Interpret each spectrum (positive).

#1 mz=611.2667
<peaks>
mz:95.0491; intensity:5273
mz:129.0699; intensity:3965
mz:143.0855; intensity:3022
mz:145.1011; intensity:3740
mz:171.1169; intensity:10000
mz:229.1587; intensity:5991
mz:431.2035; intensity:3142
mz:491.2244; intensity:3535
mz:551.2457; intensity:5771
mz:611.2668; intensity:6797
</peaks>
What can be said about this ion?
Tentative composition C28H44NaO13+. Estimated probability 0.59. RT = 5.3 min

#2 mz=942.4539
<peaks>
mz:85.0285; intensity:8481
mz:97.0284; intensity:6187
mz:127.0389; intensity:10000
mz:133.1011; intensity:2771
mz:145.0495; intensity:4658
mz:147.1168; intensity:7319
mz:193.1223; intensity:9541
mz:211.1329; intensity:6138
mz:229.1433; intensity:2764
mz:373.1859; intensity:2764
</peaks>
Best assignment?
By mass alone: 147.1168 C11H15+, 127.0389 C6H7O3+, 85.0285 C4H5O2+. RT = 5.3 min

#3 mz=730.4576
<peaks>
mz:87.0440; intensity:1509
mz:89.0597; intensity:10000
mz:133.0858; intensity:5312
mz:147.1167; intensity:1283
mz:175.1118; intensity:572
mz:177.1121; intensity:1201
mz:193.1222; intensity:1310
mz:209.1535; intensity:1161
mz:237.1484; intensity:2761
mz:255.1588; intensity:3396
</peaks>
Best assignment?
Tentative composition C34H68NO15+. This ion alone may not settle the call. Estimated probability 0.55. RT = 5.2 min

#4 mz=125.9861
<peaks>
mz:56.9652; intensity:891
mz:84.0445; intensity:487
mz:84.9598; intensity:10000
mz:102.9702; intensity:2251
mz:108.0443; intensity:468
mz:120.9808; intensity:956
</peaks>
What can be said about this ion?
Probably not a sample metabolite as such: calcium adduct ion, CaC3H4NO2+. Estimated probability 0.65. RT = 5.2 min

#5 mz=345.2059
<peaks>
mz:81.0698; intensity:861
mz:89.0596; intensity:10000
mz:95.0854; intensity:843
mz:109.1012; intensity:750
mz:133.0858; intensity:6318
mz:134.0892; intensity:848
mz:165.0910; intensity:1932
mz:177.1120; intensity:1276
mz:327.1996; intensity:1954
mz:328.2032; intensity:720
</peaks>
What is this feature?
Ion formula C21H29O4+; adduct and structure open. A better scan would help confirm this. Estimated probability 0.98. RT = 5.3 min

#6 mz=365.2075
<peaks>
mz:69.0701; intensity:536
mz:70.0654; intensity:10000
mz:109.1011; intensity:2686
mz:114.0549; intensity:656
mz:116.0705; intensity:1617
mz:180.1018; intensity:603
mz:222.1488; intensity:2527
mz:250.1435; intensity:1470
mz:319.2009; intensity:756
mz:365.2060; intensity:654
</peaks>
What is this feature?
Fragment formulas: 222.1488 C13H20NO2+, 109.1011 C8H13+, 70.0654 C4H8N+. Ion C19H29N2O5+, likely [M+H]+ of C19H28N2O5; structure open. Estimated probability 0.76. RT = 5.0 min

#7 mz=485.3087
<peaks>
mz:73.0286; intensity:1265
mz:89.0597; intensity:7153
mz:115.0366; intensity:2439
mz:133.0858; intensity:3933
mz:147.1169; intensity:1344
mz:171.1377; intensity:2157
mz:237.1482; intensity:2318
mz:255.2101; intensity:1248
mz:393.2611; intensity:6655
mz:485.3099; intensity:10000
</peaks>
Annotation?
Tentative formulas, best first: C24H46NaO8+, score 0.08. By mass alone: 171.1377 C10H19O2+, 147.1169 C11H15+, 89.0597 C4H9O2+. Possible markers: 89.0597 (polyethylene glycol unit). RT = 5.2 min

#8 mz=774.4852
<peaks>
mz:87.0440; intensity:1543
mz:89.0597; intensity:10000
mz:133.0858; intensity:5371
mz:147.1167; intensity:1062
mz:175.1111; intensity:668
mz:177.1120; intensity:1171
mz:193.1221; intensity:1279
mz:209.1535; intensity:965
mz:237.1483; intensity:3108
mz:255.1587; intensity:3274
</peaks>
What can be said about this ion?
By mass alone: 147.1167 C11H15+, 89.0597 C4H9O2+, 87.0440 C4H7O2+. Possible markers: 89.0597 (polyethylene glycol unit). RT = 5.2 min

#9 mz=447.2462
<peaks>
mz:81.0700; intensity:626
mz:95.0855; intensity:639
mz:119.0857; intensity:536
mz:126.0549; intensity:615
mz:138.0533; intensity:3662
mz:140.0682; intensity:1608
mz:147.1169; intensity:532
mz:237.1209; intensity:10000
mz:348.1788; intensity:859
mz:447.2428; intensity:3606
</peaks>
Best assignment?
Tentative composition C22H36N2NaO6+. This ion alone may not settle the call. Estimated probability 0.71. RT = 5.1 min

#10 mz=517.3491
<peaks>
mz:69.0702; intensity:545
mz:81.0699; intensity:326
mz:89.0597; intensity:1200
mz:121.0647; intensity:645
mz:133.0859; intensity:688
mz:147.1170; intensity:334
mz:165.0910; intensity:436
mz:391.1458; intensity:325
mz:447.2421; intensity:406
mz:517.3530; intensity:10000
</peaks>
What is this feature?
Tentative formulas, best first: C26H49N2O8+, score 0.09. By mass alone: 121.0647 C8H9O+, 89.0597 C4H9O2+, 69.0702 C5H9+. Possible markers: 89.0597 (polyethylene glycol unit). RT = 5.2 min

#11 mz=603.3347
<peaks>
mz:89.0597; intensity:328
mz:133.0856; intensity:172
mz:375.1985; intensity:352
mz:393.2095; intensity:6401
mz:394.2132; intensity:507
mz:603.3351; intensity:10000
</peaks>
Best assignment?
Fragment formulas: 393.2095 C16H34NaO9+, 375.1985 C16H32NaO8+, 89.0597 C4H9O2+. Tentative composition C28H52NaO12+. Estimated probability 0.54. RT = 5.1 min

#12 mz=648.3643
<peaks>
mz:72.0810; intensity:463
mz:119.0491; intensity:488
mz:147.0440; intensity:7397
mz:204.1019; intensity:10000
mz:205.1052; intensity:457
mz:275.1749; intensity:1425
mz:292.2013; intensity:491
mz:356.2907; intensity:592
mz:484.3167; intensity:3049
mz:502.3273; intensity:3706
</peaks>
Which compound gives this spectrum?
Main product ions: 502.3273 C28H44N3O5+, 484.3167 C28H42N3O4+, 356.2907 C19H38N3O3+, 275.1749 C16H23N2O2+, 204.1019 C12H14NO2+, 147.0440 C9H7O2+. Ion C37H50N3O7+, likely [M+H]+ of C37H49N3O7; structure open. Estimated probability 0.79. RT = 5.1 min

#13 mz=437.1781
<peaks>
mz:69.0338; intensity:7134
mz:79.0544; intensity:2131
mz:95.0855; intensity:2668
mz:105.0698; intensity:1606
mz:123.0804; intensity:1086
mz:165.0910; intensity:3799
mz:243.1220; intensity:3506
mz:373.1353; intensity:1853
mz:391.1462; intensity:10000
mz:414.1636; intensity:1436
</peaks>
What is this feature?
By mass alone: 95.0855 C7H11+, 79.0544 C6H7+, 69.0338 C4H5O+. RT = 5.2 min

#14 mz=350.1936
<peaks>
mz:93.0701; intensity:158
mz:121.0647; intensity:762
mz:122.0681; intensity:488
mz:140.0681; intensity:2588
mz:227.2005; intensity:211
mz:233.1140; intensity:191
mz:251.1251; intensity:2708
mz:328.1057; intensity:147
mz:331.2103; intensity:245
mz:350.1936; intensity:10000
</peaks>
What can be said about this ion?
Ion C17H29NNaO5+, likely [M+Na]+ of C17H29NO5; structure open. This ion alone may not settle the call. Estimated probability 0.85. RT = 5.1 min

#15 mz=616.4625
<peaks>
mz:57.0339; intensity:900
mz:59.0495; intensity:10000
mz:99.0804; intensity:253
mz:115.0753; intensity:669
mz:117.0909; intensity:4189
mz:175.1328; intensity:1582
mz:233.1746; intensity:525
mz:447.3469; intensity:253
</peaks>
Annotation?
Assigned ions: 175.1328 C9H19O3+, 117.0909 C6H13O2+, 59.0495 C3H7O+. Likely PPG (10), CC(O)COC(C)COC(C)COC(C)COC(C)COC(C)COC(C)COC(C)COC(C)COC(C)CO (C30H62O11, [M+NH4]+). Estimated probability 0.81. RT = 5.2 min.
Ranked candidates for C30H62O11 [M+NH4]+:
  PPG (10), CC(O)COC(C)COC(C)COC(C)COC(C)COC(C)COC(C)COC(C)COC(C)COC(C)CO, p=0.81
  CC(O)COC(C)COC(C)COC(C)COC(C)COCC(C)OCC(C)OCC(C)OCC(C)OCC(C)O, p=0.06
  other, p=0.13

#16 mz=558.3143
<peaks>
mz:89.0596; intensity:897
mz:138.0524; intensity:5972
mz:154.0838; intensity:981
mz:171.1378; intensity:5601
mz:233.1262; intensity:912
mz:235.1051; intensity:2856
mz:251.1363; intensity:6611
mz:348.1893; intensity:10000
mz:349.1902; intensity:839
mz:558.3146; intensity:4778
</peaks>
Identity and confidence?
By mass alone: 171.1378 C10H19O2+, 89.0596 C4H9O2+. RT = 5.2 min

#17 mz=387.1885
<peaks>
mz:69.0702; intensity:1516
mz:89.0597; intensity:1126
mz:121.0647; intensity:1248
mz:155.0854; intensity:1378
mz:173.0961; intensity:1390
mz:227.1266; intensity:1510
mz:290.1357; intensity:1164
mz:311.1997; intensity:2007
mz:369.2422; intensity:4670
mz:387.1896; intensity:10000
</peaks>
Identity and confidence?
Ion C19H28N2NaO5+, likely [M+Na]+ of C19H28N2O5; structure open. This ion alone may not settle the call. Estimated probability 0.71. RT = 5.0 min

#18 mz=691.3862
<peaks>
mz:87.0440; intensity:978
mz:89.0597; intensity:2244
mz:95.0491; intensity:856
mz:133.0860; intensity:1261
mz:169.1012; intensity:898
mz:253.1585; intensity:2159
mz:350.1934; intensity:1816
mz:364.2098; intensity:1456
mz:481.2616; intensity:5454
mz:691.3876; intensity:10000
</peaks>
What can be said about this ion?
Ion C32H60NaO14+, likely [M+Na]+ of C32H60O14; structure open. This ion alone may not settle the call. Estimated probability 0.87. RT = 5.1 min

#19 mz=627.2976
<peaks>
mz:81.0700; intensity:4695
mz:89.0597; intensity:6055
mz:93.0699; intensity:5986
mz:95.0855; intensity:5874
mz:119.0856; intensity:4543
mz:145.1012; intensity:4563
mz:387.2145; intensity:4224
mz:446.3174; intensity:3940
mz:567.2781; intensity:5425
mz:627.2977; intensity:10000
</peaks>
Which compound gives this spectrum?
Tentative composition C29H48NaO13+. This ion alone may not settle the call. Estimated probability 0.71. RT = 5.3 min

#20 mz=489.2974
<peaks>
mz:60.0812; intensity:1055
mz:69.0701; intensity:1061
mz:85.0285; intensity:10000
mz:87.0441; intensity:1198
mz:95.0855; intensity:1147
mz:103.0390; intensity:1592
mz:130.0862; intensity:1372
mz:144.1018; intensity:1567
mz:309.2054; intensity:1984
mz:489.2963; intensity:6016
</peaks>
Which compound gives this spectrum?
By mass alone: 144.1018 C7H14NO2+, 103.0390 C4H7O3+, 85.0285 C4H5O2+. Possible markers: 85.0285 (the acylcarnitine marker). RT = 5.1 min

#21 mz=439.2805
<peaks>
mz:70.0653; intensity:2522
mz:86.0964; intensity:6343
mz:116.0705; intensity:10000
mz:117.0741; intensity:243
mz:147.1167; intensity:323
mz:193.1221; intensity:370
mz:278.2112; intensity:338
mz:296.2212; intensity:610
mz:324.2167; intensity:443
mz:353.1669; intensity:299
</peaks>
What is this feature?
Ion C23H39N2O6+, likely [M+H]+ of C23H38N2O6; structure open. Estimated probability 0.71. RT = 5.1 min.
Ranked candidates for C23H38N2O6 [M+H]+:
  CCC(C)C(NC(=O)CC1CCC(=O)C1CCCCCO)C(=O)N1CCCC1C(=O)O (in silico), p=0.17
  other, p=0.83

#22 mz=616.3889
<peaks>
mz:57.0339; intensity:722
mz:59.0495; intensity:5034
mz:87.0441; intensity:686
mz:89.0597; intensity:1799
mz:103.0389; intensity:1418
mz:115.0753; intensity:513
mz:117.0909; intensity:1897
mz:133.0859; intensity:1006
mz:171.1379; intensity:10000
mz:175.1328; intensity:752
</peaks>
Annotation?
Likely CCCCCCCC(=O)OCCOCCOCCOCCOCCOCCOCCOCCOCCOCC(=O)O (C28H54O13, [M+NH4]+). Class: Carboxylic acids and derivatives. Estimated probability 0.73. RT = 5.3 min.
Ranked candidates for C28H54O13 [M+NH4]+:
  CCCCCCCC(=O)OCCOCCOCCOCCOCCOCCOCCOCCOCCOCC(=O)O, p=0.73
  CCCCC(CC)C(=O)OCCOCCOCCOCCOCCOCCOCCOCCOCCOCC(=O)O, p=0.04
  other, p=0.23

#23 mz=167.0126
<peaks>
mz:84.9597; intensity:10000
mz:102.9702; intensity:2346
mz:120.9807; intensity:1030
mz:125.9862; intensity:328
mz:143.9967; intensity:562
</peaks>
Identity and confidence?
Reads as inorganic or metal-containing ion. Estimated probability 0.80. RT = 5.1 min

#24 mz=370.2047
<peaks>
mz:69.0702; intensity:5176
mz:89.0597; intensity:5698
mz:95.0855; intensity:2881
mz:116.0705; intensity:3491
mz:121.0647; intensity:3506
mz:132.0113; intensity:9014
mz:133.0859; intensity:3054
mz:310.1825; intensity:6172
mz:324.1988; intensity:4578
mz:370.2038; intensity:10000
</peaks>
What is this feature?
Tentative composition C19H32NO4S+. A better scan would help confirm this. Estimated probability 0.86. RT = 5.0 min

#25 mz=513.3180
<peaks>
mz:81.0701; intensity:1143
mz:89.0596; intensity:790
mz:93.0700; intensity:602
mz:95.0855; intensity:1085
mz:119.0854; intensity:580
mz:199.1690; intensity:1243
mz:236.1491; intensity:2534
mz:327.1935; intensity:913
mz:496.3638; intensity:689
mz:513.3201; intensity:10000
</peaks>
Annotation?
By mass alone: 95.0855 C7H11+, 89.0596 C4H9O2+, 81.0701 C6H9+. Possible markers: 89.0596 (polyethylene glycol unit). RT = 5.2 min

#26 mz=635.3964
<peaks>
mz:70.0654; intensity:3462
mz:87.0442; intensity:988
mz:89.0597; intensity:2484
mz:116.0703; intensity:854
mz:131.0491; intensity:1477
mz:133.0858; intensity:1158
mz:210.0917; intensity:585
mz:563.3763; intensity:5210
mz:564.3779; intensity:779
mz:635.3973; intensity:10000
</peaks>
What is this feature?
By mass alone: 89.0597 C4H9O2+, 87.0442 C4H7O2+, 70.0654 C4H8N+. Possible markers: 89.0597 (polyethylene glycol unit), 70.0654 (proline immonium). RT = 5.2 min

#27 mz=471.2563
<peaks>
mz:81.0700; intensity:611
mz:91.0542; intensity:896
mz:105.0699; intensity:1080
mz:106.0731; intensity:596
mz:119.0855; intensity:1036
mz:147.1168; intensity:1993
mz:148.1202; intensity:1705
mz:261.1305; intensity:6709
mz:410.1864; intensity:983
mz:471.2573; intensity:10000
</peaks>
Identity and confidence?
Tentative composition C22H40NaO9+. This ion alone may not settle the call. Estimated probability 0.72. RT = 5.1 min

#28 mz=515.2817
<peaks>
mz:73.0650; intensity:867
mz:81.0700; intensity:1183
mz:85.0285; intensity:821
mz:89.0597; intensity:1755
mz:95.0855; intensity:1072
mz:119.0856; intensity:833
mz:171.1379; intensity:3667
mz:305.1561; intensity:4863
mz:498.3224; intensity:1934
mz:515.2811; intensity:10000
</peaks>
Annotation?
Tentative composition C24H44NaO10+. This ion alone may not settle the call. Estimated probability 0.62. RT = 5.1 min

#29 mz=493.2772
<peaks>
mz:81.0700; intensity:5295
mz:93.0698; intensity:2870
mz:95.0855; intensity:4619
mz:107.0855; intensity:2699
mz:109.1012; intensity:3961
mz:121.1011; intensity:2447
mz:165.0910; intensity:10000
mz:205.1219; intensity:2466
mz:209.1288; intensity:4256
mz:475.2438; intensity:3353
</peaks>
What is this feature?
By mass alone: 109.1012 C8H13+, 95.0855 C7H11+, 81.0700 C6H9+. RT = 5.0 min

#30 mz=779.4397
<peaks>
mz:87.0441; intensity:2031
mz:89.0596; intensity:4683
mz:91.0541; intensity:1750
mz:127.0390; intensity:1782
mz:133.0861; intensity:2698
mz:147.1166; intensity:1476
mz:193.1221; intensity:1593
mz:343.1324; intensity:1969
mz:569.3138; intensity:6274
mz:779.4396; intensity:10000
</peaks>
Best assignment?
By mass alone: 127.0390 C6H7O3+, 89.0596 C4H9O2+, 87.0441 C4H7O2+. Possible markers: 89.0596 (polyethylene glycol unit). RT = 5.2 min

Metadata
Source: Homo sapiens
Mass spectrometer: Q Exactive
Study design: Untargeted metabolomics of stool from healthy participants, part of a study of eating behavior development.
Material: stool
Clinical group: healthy
Method: C18 RP-UHPLC, Q Exactive, positive mode
Extract: ethanol-water (9:1)
Dataset: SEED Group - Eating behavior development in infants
